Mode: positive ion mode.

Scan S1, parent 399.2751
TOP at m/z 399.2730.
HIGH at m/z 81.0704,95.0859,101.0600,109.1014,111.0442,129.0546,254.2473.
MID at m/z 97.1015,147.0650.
By mass alone: 111.0442 C6H7O2+, 109.1014 C8H13+, 101.0600 C5H9O2+, 95.0859 C7H11+, 81.0704 C6H9+. Formula: undetermined. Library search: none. Observed at 5.4 min.

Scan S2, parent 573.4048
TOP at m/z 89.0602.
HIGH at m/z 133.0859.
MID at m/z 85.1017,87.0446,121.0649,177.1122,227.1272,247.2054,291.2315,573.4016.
By mass alone: 121.0649 C8H9O+, 89.0602 C4H9O2+, 87.0446 C4H7O2+, 85.1017 C6H13+. Formula: undetermined. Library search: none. Observed at 5.5 min.

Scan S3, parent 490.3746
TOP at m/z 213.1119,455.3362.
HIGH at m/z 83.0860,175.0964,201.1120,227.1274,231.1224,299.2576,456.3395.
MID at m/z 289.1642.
Fragments: 455.3362 C26H47O6+, 213.1119 C11H17O4+, 201.1120 C10H17O4+. [M+NH4]+ of C26H48O7; a weak lead is CCCCCCCCCCCC(=O)OC(CO)COC(=O)CCCCCCCC(=O)OCC or something close to it. Likely class: Glycerolipids. Observed at 5.7 min.

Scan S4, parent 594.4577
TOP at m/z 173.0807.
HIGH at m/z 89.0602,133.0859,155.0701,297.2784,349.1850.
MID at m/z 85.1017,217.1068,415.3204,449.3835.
Best ion formula, uncertain: C31H64NO9+. This scan alone may not settle the call. Observed at 5.9 min.

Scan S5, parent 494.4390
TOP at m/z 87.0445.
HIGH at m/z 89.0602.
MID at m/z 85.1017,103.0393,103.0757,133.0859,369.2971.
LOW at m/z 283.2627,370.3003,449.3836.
By mass alone: 103.0757 C5H11O2+, 103.0393 C4H7O3+, 89.0602 C4H9O2+, 87.0445 C4H7O2+, 85.1017 C6H13+. Formula: undetermined. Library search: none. Observed at 5.9 min.

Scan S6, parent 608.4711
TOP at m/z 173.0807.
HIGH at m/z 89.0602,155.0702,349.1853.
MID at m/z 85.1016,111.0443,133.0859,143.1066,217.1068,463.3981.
By mass alone: 111.0443 C6H7O2+, 89.0602 C4H9O2+, 85.1016 C6H13+. Candidate ion formulas, none certain: C32H66NO9+ (90% of fragment height). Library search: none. Observed at 6.0 min.

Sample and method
Listed for the study as a whole: Homo sapiens, environmental samples
Instrument: Orbitrap (Q-Exactive)
Study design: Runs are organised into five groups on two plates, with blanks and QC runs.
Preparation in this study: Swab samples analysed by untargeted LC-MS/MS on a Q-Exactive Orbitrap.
Run details: material: swab
